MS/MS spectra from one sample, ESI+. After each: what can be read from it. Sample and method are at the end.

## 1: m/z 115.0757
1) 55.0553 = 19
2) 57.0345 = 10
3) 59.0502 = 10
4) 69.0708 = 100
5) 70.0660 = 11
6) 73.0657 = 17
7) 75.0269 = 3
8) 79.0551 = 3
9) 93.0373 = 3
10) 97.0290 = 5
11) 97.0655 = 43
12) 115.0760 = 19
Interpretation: Mass differences fit H2O to 97.0655, C2H2O to 73.0657, CH2O2 to 69.0708, C2H4O2 to 55.0553. Small ions: 97.0655 C6H9O+, 73.0657 C4H9O+, 70.0660 C4H8N+, 69.0708 C5H9+, 59.0502 C3H7O+, 57.0345 C3H5O+, 55.0553 C4H7+. No formula scored well. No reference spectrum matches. Retention 12.4 min.

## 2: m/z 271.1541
1) 93.0705 = 42 C7H9+
2) 95.0862 = 49 C7H11+
3) 97.0655 = 55 C6H9O+
4) 107.0862 = 37 C8H11+
5) 109.1017 = 40 C8H13+
6) 111.0810 = 37 C7H11O+
7) 113.0603 = 63 C6H9O2+
8) 123.0809 = 47 C8H11O+
9) 165.0915 = 60 C10H13O2+
10) 205.1229 = 100 C13H17O2+ (CH6O3 lost)
11) 207.1385 = 39 C13H19O2+ (CH2O2 + H2O lost)
12) 217.1229 = 38 C14H17O2+ (3 H2O lost)
13) 225.0700 = 75
14) 235.1335 = 37 C14H19O3+ (2 H2O lost)
Interpretation: Tentative composition C14H23O5+. Estimated probability 0.60. Retention 12.4 min.

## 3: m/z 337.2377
1) 81.0707 = 72 C6H9+
2) 93.0705 = 44 C7H9+
3) 95.0862 = 56 C7H11+
4) 107.0860 = 76 C8H11+
5) 109.1017 = 65 C8H13+
6) 121.1017 = 52 C9H13+
7) 123.1173 = 62 C9H15+
8) 135.0809 = 52 C9H11O+
9) 153.0914 = 63 C9H13O2+
10) 163.0758 = 40 C10H11O2+
11) 188.0838 = 80
12) 215.0710 = 62
13) 309.1129 = 100
14) 319.0976 = 64
Interpretation: Likely formula C20H32O4 ([M+H]+, ion C20H33O4+). Estimated probability 0.85. Retention 12.4 min.

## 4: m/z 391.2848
1) 71.0864 = 10 C5H11+
2) 81.0707 = 12 C6H9+
3) 95.0862 = 11 C7H11+
4) 107.0861 = 13 C8H11+
5) 121.1016 = 10 C9H13+
6) 133.1016 = 10 C10H13+
7) 135.1172 = 10 C10H15+
8) 145.1015 = 10 C11H13+
9) 147.1173 = 11 C11H15+
10) 149.0237 = 79 C8H5O3+
11) 159.1172 = 13 C12H15+
12) 213.1647 = 18 C16H21+
13) 337.2531 = 14 C24H33O+ (3 H2O lost)
14) 355.2639 = 100 C24H35O2+ (2 H2O lost)
Interpretation: [M+H]+ of C24H38O4; probably 12-Ketolithocholic acid, CC(CCC(=O)O)C1CCC2C3CCC4CC(O)CCC4(C)C3CC(=O)C12C or a near isomer. Estimated probability 0.74. Retention 12.4 min.
Chance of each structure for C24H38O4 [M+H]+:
  12-Ketolithocholic acid, CC(CCC(=O)O)C1CCC2C3CCC4CC(O)CCC4(C)C3CC(=O)C12C (28%)
  3beta-Hydroxy-11-oxo-5beta-cholan-24-oic Acid, CC(CCC(=O)O)C1CCC2C3CCC4CC(O)CCC4(C)C3C(=O)CC12C (12%)
  3alpha,7beta-Dihydroxy-5beta-chol-22-en-24-oic Acid, CC(C=CC(=O)O)C1CCC2C3C(O)CC4CC(O)CCC4(C)C3CCC12C (6%)
  7beta-Hydroxy-12-oxo-5beta-cholan-24-oic Acid, CC(CCC(=O)O)C1CCC2C3C(O)CC4CCCCC4(C)C3CC(=O)C12C (5%)
  not listed (49%)

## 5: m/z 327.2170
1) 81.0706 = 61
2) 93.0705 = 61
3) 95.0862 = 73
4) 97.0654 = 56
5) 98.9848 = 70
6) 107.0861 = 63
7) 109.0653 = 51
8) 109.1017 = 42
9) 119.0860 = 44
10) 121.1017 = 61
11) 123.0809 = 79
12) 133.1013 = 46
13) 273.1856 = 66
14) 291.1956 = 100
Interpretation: Mass differences fit 2 H2O to 291.1956, 3 H2O to 273.1856. Small ions: 133.1013 C10H13+, 121.1017 C9H13+, 119.0860 C9H11+, 109.1017 C8H13+, 107.0861 C8H11+, 97.0654 C6H9O+, 95.0862 C7H11+, 93.0705 C7H9+, 81.0706 C6H9+. No formula scored well. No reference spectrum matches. Retention 12.4 min.

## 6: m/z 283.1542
1) 81.0707 = 82 C6H9+
2) 89.0604 = 95 C4H9O2+
3) 95.0862 = 90 C7H11+
4) 107.0861 = 73 C8H11+
5) 109.0654 = 70 C7H9O+
6) 109.1018 = 60 C8H13+
7) 113.0602 = 56 C6H9O2+
8) 121.1016 = 61 C9H13+
9) 123.0809 = 63 C8H11O+
10) 133.1017 = 67 C10H13+
11) 149.0965 = 57 C10H13O+
12) 177.1280 = 81 C12H17O+
13) 219.1386 = 56 C14H19O2+ (CH2O2 + H2O lost)
14) 247.1698 = 100
Interpretation: Likely formula C15H22O5 ([M+H]+, ion C15H23O5+). Estimated probability 0.97. Retention 12.5 min.
Chance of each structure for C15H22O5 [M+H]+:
  artemisinin, CC1CCC2C(C)C(=O)OC3OC4(C)CCC1C32OO4 (7%)
  CC1C2(O)CC34CC(=O)OC3(CC(O)C4C)C1(C)CO2 (4%)
  CC1CCC2C(C)C(=O)OC3OC4CC1C32OC4(C)O (4%)
  CCC12CCC3C(C)CCC4CC(=O)OC(O1)C43OO2 (3%)
  not listed (82%)

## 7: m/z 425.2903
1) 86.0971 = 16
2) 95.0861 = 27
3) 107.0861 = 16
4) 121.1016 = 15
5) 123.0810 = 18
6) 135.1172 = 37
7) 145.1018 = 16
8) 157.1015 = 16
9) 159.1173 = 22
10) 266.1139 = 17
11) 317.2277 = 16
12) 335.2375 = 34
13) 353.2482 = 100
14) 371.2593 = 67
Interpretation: Mass differences fit 3 H2O to 371.2593. Small ions: 159.1173 C12H15+, 157.1015 C12H13+, 145.1018 C11H13+, 135.1172 C10H15+, 121.1016 C9H13+, 107.0861 C8H11+, 95.0861 C7H11+, 86.0971 C5H12N+. Possible markers: 86.0971 (leucine or isoleucine immonium). No formula scored well. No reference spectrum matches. Retention 12.6 min.

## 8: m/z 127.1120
1) 57.0345 = 17 C3H5O+ (C5H10 lost)
2) 57.0709 = 13 C4H9+ (C4H6O lost)
3) 67.0552 = 32 C5H7+ (C3H8O lost)
4) 69.0708 = 13 C5H9+ (C3H6O lost)
5) 71.0500 = 19 C4H7O+ (C4H8 lost)
6) 79.0550 = 22 C6H7+ (C2H8O lost)
7) 81.0343 = 13
8) 81.0706 = 100 C6H9+ (C2H6O lost)
9) 83.0499 = 11 C5H7O+ (C3H8 lost)
10) 85.0655 = 28 C5H9O+ (C3H6 lost)
11) 109.0289 = 16
12) 109.0653 = 41
13) 109.1017 = 59 C8H13+ (H2O lost)
14) 127.1119 = 10 C8H15O+ (precursor)
Interpretation: Likely formula C8H14O ([M+H]+, ion C8H15O+). Estimated probability 0.85. Retention 12.7 min.

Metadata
Source: Mus musculus
MS platform: Q-Exactive
Study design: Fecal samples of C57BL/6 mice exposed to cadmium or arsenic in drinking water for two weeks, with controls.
This injection: time: 2 weeks exposure; strain: C57BL/6; material: feces; method: nanoLC Q-Exactive positive DDA; medium: drinking water
Project: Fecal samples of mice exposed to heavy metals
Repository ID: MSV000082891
